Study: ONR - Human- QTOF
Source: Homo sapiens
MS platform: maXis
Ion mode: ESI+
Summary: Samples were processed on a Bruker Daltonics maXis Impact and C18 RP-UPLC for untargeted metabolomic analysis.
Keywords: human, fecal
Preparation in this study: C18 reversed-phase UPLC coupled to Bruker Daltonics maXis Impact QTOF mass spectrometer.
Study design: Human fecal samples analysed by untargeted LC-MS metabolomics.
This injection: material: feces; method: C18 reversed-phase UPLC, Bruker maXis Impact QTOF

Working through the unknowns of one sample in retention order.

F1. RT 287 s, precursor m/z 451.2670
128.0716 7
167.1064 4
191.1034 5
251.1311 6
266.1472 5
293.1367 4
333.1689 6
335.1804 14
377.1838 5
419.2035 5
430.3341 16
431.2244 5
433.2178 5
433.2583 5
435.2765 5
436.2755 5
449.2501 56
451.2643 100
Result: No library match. Formula: undetermined. Small ions: 128.0716 C6H10NO2+.

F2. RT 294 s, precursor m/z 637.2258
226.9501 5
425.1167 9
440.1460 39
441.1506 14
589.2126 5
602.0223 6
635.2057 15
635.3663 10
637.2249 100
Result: [M+Na]+ of C32H38O12; a weak lead is buddlenol C, COc1cc(C(O)C(CO)Oc2c(OC)cc(C3OCC4C(c5cc(OC)c(O)c(OC)c5)OCC34)cc2OC)ccc1O or something close to it.
Candidates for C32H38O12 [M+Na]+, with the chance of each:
  buddlenol C, COc1cc(C(O)C(CO)Oc2c(OC)cc(C3OCC4C(c5cc(OC)c(O)c(OC)c5)OCC34)cc2OC)ccc1O (20%)
  COc1cc(C2OCC3C(c4cc(OC)c(OC(CO)C(O)c5cccc(O)c5OC)c(OC)c4)OCC23)cc(OC)c1O (3%)
  something else (77%)

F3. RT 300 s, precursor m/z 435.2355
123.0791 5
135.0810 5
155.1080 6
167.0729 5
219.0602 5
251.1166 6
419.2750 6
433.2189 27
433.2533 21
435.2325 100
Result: Ion formula probably C22H36NaO7+. A better scan would help confirm this.

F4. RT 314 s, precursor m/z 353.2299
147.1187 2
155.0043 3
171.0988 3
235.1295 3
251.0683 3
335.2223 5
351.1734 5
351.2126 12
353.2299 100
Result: Ion formula probably C18H34NaO5+.

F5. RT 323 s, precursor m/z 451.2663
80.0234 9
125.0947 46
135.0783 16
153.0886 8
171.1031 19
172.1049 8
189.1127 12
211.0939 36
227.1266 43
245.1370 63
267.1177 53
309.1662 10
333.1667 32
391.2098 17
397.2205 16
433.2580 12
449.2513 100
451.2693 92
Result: Ion formula probably C23H40NaO7+.
Annotated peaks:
  451.2693: precursor
  433.2580: C23H38NaO6+ loss of H2O
  391.2098: C20H32NaO6+ loss of C3H8O
  333.1667: C17H26NaO5+
  309.1662: C15H26NaO5+
  211.0939: C9H16NaO4+
  189.1127: C9H17O4+
  153.0886: C7H14NaO2+
  135.0783: C7H12NaO+
  125.0947: C6H14NaO+

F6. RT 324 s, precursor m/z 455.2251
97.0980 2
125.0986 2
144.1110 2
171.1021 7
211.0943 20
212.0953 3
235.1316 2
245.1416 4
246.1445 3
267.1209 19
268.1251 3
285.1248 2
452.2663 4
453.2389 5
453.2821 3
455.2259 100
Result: Ion formula probably C21H36NaO9+. A better scan would help confirm this.
Annotated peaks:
  455.2259: precursor
  211.0943: C9H16NaO4+
  171.1021: C9H15O3+

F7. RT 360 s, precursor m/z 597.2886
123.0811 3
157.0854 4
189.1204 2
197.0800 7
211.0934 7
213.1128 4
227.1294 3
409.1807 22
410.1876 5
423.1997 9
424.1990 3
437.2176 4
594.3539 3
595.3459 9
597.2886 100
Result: Ion formula probably C28H46NaO12+.
Annotated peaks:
  597.2886: precursor
  409.1807: C19H30NaO8+
  227.1294: C12H19O4+
  213.1128: C11H17O4+
  211.0934: C9H16NaO4+
  157.0854: C8H13O3+
  123.0811: C8H11O+

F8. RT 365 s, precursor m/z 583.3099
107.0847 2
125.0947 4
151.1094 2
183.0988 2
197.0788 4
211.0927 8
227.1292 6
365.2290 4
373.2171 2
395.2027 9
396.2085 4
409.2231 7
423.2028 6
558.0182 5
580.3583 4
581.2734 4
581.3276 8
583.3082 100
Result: Ion formula probably C28H48NaO11+.
Annotated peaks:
  583.3082: precursor
  395.2027: C19H32NaO7+
  373.2171: C17H34NaO7+
  365.2290: C19H34NaO5+
  227.1292: C12H19O4+
  211.0927: C9H16NaO4+
  197.0788: C8H14NaO4+
  183.0988: C8H16NaO3+
  151.1094: C8H16NaO+
  125.0947: C6H14NaO+
  107.0847: C8H11+

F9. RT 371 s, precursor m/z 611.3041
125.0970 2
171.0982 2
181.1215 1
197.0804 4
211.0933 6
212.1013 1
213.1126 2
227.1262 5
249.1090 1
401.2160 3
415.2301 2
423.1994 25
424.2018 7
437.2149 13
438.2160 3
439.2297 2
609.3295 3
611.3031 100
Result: Ion formula probably C29H48NaO12+.
Annotated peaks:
  611.3031: precursor
  249.1090: C12H18NaO4+
  213.1126: C11H17O4+
  211.0933: C9H16NaO4+
  197.0804: C10H13O4+
  181.1215: C11H17O2+
  171.0982: C7H16NaO3+
  125.0970: C8H13O+

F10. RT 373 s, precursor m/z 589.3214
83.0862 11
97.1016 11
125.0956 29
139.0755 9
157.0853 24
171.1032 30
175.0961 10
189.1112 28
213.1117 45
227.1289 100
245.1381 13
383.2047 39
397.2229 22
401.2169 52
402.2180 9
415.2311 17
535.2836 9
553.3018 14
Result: Ion formula probably C29H49O12+.
Annotated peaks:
  553.3018: C29H45O10+ loss of 2 H2O
  415.2311: C21H35O8+
  401.2169: C20H33O8+
  397.2229: C21H33O7+
  383.2047: C20H31O7+
  245.1381: C12H21O5+
  227.1289: C12H19O4+
  213.1117: C11H17O4+
  189.1112: C9H17O4+
  175.0961: C8H15O4+
  157.0853: C8H13O3+
  139.0755: C8H11O2+
  125.0956: C8H13O+
  97.1016: C7H13+
  83.0862: C6H11+

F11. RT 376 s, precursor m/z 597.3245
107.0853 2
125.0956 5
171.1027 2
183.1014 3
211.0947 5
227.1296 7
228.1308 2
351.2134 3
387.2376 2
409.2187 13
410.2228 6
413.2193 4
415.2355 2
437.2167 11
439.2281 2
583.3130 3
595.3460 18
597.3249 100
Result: The ion is C29H50NaO11+.
Annotated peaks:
  597.3249: precursor
  583.3130: C28H48NaO11+ loss of CH2
  439.2281: C21H36NaO8+
  437.2167: C21H34NaO8+
  415.2355: C21H35O8+
  413.2193: C21H33O8+
  409.2187: C20H34NaO7+
  351.2134: C18H32NaO5+
  227.1296: C12H19O4+
  211.0947: C9H16NaO4+
  183.1014: C10H15O3+
  171.1027: C9H15O3+
  125.0956: C8H13O+
  107.0853: C8H11+

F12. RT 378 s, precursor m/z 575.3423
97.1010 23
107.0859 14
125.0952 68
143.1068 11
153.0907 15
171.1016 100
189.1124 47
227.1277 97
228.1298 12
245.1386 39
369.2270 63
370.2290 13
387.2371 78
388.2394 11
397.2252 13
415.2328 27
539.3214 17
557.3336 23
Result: Ion formula probably C29H51O11+.
Annotated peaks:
  557.3336: C29H49O10+ loss of H2O
  539.3214: C29H47O9+ loss of 2 H2O
  415.2328: C21H35O8+
  397.2252: C21H33O7+
  387.2371: C20H35O7+
  369.2270: C20H33O6+
  245.1386: C12H21O5+
  227.1277: C12H19O4+
  189.1124: C9H17O4+
  171.1016: C9H15O3+
  153.0907: C9H13O2+
  143.1068: C8H15O2+
  125.0952: C8H13O+
  107.0859: C8H11+
  97.1010: C7H13+

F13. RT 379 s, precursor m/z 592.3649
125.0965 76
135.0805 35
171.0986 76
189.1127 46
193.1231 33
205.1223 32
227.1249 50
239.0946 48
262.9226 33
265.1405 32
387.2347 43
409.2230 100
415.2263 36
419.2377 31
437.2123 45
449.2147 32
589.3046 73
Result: Ion formula probably C29H54NO11+. Another ion of the same compound would help confirm this.

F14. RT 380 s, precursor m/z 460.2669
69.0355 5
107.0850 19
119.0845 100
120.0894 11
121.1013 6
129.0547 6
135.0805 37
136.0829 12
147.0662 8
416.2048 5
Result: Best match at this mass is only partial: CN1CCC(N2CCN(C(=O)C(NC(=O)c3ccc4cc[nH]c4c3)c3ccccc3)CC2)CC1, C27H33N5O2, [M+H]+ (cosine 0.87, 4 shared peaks). Formula: undetermined. Small ions: 121.1013 C9H13+.

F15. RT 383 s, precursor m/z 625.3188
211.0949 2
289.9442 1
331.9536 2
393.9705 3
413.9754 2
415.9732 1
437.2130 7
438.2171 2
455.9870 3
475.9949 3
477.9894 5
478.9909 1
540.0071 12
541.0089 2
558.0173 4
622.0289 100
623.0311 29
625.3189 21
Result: Ion formula probably C30H50NaO12+. A better scan would help confirm this. Some main peaks are unassigned, so the spectrum may be mixed.

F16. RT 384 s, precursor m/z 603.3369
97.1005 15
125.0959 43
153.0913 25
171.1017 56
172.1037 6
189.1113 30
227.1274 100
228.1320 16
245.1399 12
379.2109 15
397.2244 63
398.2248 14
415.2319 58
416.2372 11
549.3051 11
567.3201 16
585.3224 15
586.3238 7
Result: Ion formula probably C30H51O12+.
Annotated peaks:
  567.3201: C30H47O10+ loss of 2 H2O
  549.3051: C30H45O9+ loss of 3 H2O
  415.2319: C21H35O8+
  397.2244: C21H33O7+
  379.2109: C21H31O6+
  245.1399: C12H21O5+
  227.1274: C12H19O4+
  189.1113: C9H17O4+
  171.1017: C9H15O3+
  153.0913: C9H13O2+
  125.0959: C8H13O+
  97.1005: C7H13+

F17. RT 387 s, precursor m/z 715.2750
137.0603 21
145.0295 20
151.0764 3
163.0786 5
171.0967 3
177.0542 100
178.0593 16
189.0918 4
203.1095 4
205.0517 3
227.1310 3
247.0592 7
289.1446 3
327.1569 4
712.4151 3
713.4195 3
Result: Ion formula probably C40H43O12+.
Annotated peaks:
  327.1569: C20H23O4+
  247.0592: C13H11O5+
  177.0542: C10H9O3+
  145.0295: C9H5O2+
  137.0603: C8H9O2+

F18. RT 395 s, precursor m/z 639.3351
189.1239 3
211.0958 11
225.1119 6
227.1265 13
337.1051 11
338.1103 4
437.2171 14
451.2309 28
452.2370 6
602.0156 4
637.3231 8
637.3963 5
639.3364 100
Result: Ion formula probably C31H52NaO12+.
Annotated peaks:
  639.3364: precursor
  225.1119: C12H17O4+
  189.1239: C11H18NaO+

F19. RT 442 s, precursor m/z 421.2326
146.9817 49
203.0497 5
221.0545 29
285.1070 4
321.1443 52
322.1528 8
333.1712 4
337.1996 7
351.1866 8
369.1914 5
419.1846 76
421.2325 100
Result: Likely formula C18H39O7P ([M+Na]+, ion C18H39NaO7P+).
Annotated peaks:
  421.2325: precursor
  321.1443: C12H27NaO6P+
  221.0545: C6H15NaO5P+
  146.9817: C2H5NaO4P+
Candidates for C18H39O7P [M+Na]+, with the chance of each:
  Tri(butoxyethyl)phosphate, CCCCOCCOP(=O)(OCCOCCCC)OCCOCCCC (16%)
  something else (84%)

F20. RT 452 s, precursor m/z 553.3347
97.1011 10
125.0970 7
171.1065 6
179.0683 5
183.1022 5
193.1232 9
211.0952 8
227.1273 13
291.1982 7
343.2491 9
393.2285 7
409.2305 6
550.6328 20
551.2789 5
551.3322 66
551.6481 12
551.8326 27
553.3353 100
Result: The ion is C28H50NaO9+. Another ion of the same compound would help confirm this.

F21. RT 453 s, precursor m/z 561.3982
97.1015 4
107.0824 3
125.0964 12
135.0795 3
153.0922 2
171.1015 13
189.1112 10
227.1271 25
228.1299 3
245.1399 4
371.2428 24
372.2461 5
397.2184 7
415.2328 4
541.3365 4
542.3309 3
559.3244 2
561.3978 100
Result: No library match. Formula candidates: C28H58NaO9+ (72% of fragment height). Small ions: 153.0922 C9H13O2+, 97.1015 C7H13+.

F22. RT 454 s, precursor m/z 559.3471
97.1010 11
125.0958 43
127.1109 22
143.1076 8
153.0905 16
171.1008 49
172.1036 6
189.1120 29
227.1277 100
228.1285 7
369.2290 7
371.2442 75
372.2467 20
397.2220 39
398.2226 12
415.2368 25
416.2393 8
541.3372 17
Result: Ion formula probably C29H51O10+.
Annotated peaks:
  541.3372: C29H49O9+ loss of H2O
  397.2220: C21H33O7+
  371.2442: C20H35O6+
  369.2290: C20H33O6+
  227.1277: C12H19O4+
  189.1120: C9H17O4+
  171.1008: C9H15O3+
  153.0905: C9H13O2+
  143.1076: C8H15O2+
  127.1109: C8H15O+
  125.0958: C8H13O+
  97.1010: C7H13+

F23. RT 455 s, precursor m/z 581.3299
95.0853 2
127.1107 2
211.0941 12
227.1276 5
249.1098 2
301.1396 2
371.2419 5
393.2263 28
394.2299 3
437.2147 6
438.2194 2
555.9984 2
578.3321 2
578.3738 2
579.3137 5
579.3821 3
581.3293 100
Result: Ion formula probably C29H50NaO10+.
Annotated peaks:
  581.3293: precursor
  437.2147: C21H34NaO8+
  301.1396: C16H22NaO4+
  249.1098: C12H18NaO4+
  227.1276: C12H19O4+
  211.0941: C9H16NaO4+
  127.1107: C8H15O+
  95.0853: C7H11+

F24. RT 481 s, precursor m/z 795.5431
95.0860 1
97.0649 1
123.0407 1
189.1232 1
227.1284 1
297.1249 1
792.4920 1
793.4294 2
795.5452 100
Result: Ion formula probably C41H80O12P+. Another ion of the same compound would help confirm this.

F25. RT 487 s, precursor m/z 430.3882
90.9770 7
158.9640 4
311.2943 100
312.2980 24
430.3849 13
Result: [M]+ of C25H52NO4; a weak lead is bis(2-hydroxyethyl)-methyl-(2-octadecanoyloxyethyl)azanium, CCCCCCCCCCCCCCCCCC(=O)OCC[N+](C)(CCO)CCO or something close to it.
Annotated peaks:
  430.3849: precursor
  311.2943: C20H39O2+
Candidates, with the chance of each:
  bis(2-hydroxyethyl)-methyl-(2-octadecanoyloxyethyl)azanium, CCCCCCCCCCCCCCCCCC(=O)OCC[N+](C)(CCO)CCO as [M]+ (62%)
  2-(2-prop-2-enoxyethoxy)ethyl octadecanoate, C=CCOCCOCCOC(=O)CCCCCCCCCCCCCCCCC as [M+NH4]+ (4%)
  2-[2-[2-(methylamino)ethoxy]ethoxy]ethyl octadecanoate, CCCCCCCCCCCCCCCCCC(=O)OCCOCCOCCNC as [M+H]+ (3%)
  something else (31%)
